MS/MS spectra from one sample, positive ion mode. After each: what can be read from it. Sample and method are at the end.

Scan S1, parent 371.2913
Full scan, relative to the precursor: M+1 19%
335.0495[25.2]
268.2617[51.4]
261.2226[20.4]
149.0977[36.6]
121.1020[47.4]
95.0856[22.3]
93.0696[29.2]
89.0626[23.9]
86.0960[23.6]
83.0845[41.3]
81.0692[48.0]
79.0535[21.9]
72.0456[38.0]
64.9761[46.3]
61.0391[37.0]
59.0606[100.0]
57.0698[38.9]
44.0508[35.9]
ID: Tentative composition C20H39N2O4+. Estimated probability 0.79. It comes off at 94 s. Collision energy 20.
Peaks:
- 57.0698: C4H9+
- 59.0606: C2H7N2+
- 79.0535: C6H7+
- 81.0692: C6H9+
- 83.0845: C6H11+
- 86.0960: C5H12N+
- 93.0696: C7H9+
- 95.0856: C7H11+
- 121.1020: C9H13+

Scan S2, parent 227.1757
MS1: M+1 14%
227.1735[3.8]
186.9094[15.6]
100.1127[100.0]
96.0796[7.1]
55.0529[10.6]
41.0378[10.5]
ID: Likely formula C12H22N2O2 ([M+H]+, ion C12H23N2O2+). Estimated probability 0.79. It comes off at 93 s. Collision energy 20.
Peaks:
- 41.0378: C3H5+
- 100.1127: C6H14N+
- 227.1735: precursor

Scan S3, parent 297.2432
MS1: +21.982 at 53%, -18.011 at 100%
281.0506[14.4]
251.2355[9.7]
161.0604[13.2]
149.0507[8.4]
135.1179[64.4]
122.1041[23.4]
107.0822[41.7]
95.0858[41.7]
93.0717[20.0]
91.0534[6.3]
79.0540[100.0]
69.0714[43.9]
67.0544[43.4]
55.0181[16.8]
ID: Ion formula C18H33O3+; adduct and structure open. It comes off at 96 s. Collision energy 20.

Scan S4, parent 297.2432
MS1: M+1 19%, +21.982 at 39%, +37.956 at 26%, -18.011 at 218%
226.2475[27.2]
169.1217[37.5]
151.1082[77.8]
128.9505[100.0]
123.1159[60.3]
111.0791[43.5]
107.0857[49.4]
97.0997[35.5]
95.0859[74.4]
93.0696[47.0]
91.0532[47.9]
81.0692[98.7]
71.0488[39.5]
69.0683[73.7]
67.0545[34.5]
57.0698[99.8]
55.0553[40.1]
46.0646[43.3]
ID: Ion formula C18H33O3+; adduct and structure open. Estimated probability 1.00. It comes off at 91 s. Collision energy 20.
Peaks:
- 57.0698: C4H9+
- 67.0545: C5H7+
- 71.0488: C4H7O+
- 81.0692: C6H9+
- 91.0532: C7H7+
- 93.0696: C7H9+
- 95.0859: C7H11+
- 107.0857: C8H11+
- 123.1159: C9H15+
- 169.1217: C10H17O2+

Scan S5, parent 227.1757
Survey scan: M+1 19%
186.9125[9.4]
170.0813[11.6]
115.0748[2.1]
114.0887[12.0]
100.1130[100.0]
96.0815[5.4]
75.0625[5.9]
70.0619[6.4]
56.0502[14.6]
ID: Ion formula C12H23N2O2+; adduct and structure open. A better scan would help confirm this. It comes off at 101 s. Collision energy 20.

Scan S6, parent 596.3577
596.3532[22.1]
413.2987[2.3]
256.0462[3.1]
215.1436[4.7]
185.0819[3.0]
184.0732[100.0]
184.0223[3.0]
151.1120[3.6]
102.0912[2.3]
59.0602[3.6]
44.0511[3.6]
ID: Likely the lipid PC 20:1;O2 (C28H54NO10P, [M+H]+). A better scan would help confirm this. Estimated probability 0.72. It comes off at 100 s. Collision energy 20.
Peaks:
- 184.0732: C5H15NO4P+
- 215.1436: C15H19O+
- 596.3532: precursor

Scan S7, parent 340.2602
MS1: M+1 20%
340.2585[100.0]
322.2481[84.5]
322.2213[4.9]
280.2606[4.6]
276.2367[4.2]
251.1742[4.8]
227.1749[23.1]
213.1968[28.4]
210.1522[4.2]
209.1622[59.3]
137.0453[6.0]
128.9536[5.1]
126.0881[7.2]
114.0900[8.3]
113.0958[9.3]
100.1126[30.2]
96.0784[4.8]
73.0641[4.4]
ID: Likely O=C1CCCCCNC(=O)CCCCCNC(=O)CCCCCN1 (C18H33N3O3, [M+H]+). A better scan would help confirm this. Estimated probability 0.70. It comes off at 100 s. Collision energy 20.
Chance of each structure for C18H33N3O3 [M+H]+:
- O=C1CCCCCNC(=O)CCCCCNC(=O)CCCCCN1 70%
- other 30%
Peaks:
- 73.0641: C4H9O+
- 100.1126: C6H14N+
- 113.0958: C7H13O+
- 213.1968: C12H25N2O+
- 227.1749: C12H23N2O2+
- 251.1742: C14H23N2O2+ (C4H11NO lost)
- 322.2481: C18H32N3O2+ (H2O lost)
- 340.2585: precursor

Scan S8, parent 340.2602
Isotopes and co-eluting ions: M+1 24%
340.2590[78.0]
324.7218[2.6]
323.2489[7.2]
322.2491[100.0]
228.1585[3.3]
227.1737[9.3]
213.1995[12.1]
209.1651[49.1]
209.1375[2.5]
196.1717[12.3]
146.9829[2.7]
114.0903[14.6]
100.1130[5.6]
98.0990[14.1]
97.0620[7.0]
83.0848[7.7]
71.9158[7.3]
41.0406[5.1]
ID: Likely O=C1CCCCCNC(=O)CCCCCNC(=O)CCCCCN1 (C18H33N3O3, [M+H]+). Class: Lactams. A better scan would help confirm this. Estimated probability 0.70. It comes off at 96 s. Collision energy 20.
Chance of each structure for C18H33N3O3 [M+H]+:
- O=C1CCCCCNC(=O)CCCCCNC(=O)CCCCCN1 70%
- other 30%
Peaks:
- 83.0848: C6H11+
- 114.0903: C6H12NO+
- 209.1651: C12H21N2O+
- 322.2491: C18H32N3O2+ (H2O lost)
- 340.2590: precursor

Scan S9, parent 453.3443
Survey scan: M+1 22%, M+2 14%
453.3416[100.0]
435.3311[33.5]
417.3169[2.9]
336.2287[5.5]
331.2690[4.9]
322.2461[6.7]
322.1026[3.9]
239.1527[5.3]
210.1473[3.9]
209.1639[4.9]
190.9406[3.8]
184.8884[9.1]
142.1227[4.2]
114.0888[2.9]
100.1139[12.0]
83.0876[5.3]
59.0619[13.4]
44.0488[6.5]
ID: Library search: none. No formula scored well. Neutral losses: H2O to 435.3311. Low-mass fragments fit 142.1227 C8H16NO+, 44.0488 C2H6N+. It comes off at 98 s. Collision energy 20.

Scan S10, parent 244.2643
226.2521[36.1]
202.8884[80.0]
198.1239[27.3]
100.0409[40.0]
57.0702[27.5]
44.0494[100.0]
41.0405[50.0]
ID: Ion formula C15H34NO+; adduct and structure open. Some main peaks are unassigned, so the spectrum may be mixed. It comes off at 94 s. Collision energy 20.

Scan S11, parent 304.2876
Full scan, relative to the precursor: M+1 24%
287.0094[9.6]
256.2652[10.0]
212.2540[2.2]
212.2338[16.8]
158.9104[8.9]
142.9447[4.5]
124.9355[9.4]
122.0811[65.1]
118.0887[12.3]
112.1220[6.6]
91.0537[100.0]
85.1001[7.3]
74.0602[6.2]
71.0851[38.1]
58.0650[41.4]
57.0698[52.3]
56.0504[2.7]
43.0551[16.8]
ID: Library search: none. No formula scored well. Low-mass fragments fit 91.0537 C7H7+, 74.0602 C3H8NO+, 71.0851 C5H11+, 58.0650 C3H8N+, 57.0698 C4H9+. Often a marker: 91.0537 (benzyl or tropylium); isomers are possible. It comes off at 95 s. Collision energy 20.

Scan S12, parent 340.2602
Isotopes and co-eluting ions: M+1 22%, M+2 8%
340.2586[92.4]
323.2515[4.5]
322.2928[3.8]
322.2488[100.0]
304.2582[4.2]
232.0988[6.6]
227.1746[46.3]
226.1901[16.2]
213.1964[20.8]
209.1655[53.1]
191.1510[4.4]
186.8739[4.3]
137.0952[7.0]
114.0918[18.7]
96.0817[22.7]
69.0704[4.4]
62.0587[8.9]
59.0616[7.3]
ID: [M+H]+ of C18H33N3O3; a weak lead is O=C1CCCCCNC(=O)CCCCCNC(=O)CCCCCN1 or something close to it. Estimated probability 0.52. It comes off at 92 s. Collision energy 20.
Chance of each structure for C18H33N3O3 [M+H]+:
- O=C1CCCCCNC(=O)CCCCCNC(=O)CCCCCN1 42%
- other 58%
Peaks:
- 69.0704: C5H9+
- 96.0817: C6H10N+
- 114.0918: C6H12NO+
- 137.0952: C9H13O+
- 209.1655: C12H21N2O+
- 213.1964: C12H25N2O+
- 227.1746: C12H23N2O2+
- 322.2488: C18H32N3O2+ (H2O lost)
- 340.2586: precursor

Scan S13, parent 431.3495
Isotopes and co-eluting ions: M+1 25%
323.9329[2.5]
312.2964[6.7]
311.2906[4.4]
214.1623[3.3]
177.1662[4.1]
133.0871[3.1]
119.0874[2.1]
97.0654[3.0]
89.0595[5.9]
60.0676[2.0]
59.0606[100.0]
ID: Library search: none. Tentative formulas, best first: C23H47N2O5+ 0.60. If right, neutral C23H46N2O5, [M+H]+. Low-mass fragments fit 89.0595 C4H9O2+, 59.0606 C2H7N2+. It comes off at 101 s. Collision energy 20.

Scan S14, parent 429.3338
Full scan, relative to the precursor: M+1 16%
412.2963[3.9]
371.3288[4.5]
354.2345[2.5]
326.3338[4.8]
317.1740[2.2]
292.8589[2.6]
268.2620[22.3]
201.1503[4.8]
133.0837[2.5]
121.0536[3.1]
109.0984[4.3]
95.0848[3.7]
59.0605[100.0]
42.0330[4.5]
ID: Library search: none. Tentative formulas, best first: C23H45N2O5+ 0.17. Low-mass fragments fit 59.0605 C2H7N2+. It comes off at 102 s. Collision energy 20.

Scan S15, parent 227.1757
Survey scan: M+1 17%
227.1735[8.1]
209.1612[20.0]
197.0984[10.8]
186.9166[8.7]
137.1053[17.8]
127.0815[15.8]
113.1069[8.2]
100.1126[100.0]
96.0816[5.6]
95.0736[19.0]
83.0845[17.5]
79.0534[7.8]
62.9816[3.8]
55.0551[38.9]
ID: Tentative composition C12H23N2O2+. This spectrum alone may not be enough to confirm it. Estimated probability 0.75. It comes off at 97 s. Collision energy 20.
Peaks:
- 55.0551: C4H7+
- 79.0534: C6H7+
- 83.0845: C6H11+
- 96.0816: C6H10N+
- 100.1126: C6H14N+
- 113.1069: C6H13N2+
- 227.1735: precursor

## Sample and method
Organism listed for the study: Mesocricetus auratus
Mass spectrometer: Agilent 6545 QTOF
Run details: material: Brain; chromatography: Reversed phase; Agilent InfinityLab Poroshell 120 EC-C18 (100 x 3mm,2.7um)
Dataset: Advanced Lipidomics Using UHPLC-ESI-QTOF-MS/MS Reveals Novel Lipids in Hibernating Syrian Hamsters
Repository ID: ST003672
